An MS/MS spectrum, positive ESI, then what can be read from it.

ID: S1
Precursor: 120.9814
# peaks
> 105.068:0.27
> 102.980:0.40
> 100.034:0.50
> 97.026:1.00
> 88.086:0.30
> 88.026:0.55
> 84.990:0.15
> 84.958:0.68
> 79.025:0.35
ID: Reads as inorganic or metal-containing ion. A better scan would help confirm this. Estimated probability 0.64. RT 1.6 min.

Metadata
Source: Homo sapiens
Mass spectrometer: maXis
Study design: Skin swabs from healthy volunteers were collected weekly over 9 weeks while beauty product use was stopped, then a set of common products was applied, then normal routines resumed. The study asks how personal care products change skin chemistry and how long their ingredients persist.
Treatment: personal products resumed
Material: skin swab, Arm
Time: week 9
Method: C18 positive ESI, maXis Q-TOF
Clinical group: healthy
Title: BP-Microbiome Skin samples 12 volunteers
